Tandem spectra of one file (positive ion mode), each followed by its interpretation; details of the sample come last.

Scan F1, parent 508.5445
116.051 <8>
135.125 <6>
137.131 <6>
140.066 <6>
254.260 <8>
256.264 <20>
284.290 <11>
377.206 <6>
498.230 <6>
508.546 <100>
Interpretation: Tentative composition C34H70NO+. Observed at 9.6 min.

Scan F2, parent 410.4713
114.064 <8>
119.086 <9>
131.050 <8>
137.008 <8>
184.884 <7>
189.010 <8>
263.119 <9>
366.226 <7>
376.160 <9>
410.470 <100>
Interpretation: Tentative composition C28H60N+. Observed at 9.8 min.

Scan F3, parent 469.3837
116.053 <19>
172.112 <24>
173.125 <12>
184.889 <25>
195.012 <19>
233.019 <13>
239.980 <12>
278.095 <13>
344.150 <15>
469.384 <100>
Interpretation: By mass alone: 172.112 C12H14N+. Observed at 10.0 min.

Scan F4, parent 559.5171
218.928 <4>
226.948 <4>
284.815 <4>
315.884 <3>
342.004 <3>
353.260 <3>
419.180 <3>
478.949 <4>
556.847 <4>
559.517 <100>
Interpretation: Tentative composition C34H68N2NaO2+. Another ion of the same compound would help confirm this. Observed at 10.5 min.

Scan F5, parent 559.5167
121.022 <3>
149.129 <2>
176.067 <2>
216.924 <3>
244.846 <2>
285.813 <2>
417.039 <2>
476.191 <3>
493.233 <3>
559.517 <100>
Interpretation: Tentative composition C34H68N2NaO2+. Another ion of the same compound would help confirm this. Observed at 10.5 min.

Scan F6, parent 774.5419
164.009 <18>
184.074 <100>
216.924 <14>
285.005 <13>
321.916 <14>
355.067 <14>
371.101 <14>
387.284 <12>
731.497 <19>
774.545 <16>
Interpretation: Tentative composition C45H77NO7P+. Observed at 10.6 min.

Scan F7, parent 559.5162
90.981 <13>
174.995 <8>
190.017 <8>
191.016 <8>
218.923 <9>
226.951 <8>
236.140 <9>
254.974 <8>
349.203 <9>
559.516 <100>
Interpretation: Tentative composition C34H68N2NaO2+. Another ion of the same compound would help confirm this. Observed at 11.1 min.

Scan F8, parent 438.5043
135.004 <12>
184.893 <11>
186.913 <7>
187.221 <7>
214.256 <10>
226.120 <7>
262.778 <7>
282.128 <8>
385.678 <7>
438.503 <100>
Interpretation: Tentative composition C30H64N+. This scan alone may not settle the call. Observed at 11.4 min.

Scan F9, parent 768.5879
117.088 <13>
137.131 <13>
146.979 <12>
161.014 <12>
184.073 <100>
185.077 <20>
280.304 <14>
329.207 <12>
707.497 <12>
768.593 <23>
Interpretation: Tentative composition C44H83NO7P+. Observed at 11.6 min.

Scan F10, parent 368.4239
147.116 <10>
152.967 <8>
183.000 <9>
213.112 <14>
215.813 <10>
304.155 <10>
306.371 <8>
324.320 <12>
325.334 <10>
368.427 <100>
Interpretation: Tentative composition C25H54N+. Observed at 12.0 min.

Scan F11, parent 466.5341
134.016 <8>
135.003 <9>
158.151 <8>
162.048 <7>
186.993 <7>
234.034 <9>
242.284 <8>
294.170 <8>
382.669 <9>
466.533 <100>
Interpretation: Tentative composition C32H68N+. Observed at 12.4 min.

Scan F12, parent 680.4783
439.196 <18>
495.263 <98> C30H40O4P+
496.270 <29> C30H41O4P+•
551.327 <100> C34H48O4P+
552.329 <36>
553.329 <12>
607.389 <94> C38H56O4P+
608.391 <44>
663.451 <65> C42H64O4P+
664.455 <30>
Interpretation: Likely Tris(2,4-di-tert-butylphenyl)phosphate, CC(C)(C)c1ccc(OP(=O)(Oc2ccc(C(C)(C)C)cc2C(C)(C)C)Oc2ccc(C(C)(C)C)cc2C(C)(C)C)c(C(C)(C)C)c1 (C42H63O4P, [M+NH4]+). Class: Organic phosphoric acids and derivatives. Observed at 12.6 min.
Ranked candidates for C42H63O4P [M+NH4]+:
Tris(2,4-di-tert-butylphenyl)phosphate, CC(C)(C)c1ccc(OP(=O)(Oc2ccc(C(C)(C)C)cc2C(C)(C)C)Oc2ccc(C(C)(C)C)cc2C(C)(C)C)c(C(C)(C)C)c1 82%
other 18%

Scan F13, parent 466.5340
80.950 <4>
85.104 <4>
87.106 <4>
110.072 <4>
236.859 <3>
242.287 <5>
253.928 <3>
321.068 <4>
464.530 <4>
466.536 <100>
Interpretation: Tentative composition C32H68N+. Observed at 12.6 min.

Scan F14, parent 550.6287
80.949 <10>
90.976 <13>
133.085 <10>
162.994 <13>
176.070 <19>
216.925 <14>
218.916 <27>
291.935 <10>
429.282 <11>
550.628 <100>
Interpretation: Tentative composition C38H80N+. This scan alone may not settle the call. Much of the strong signal is not assigned to this ion. Observed at 12.8 min.

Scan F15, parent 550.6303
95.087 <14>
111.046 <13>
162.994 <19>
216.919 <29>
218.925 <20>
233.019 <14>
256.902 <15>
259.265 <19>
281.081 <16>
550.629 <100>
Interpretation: Tentative composition C38H80N+. This scan alone may not settle the call. Much of the strong signal is not assigned to this ion. Observed at 12.9 min.

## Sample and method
Species: Homo sapiens
Mass spectrometer: maXis
Run details: material: sputum; method: C18 reversed-phase, positive ESI, maXis qTOF
Project: Cross Sectional CF Sputum Samples
MassIVE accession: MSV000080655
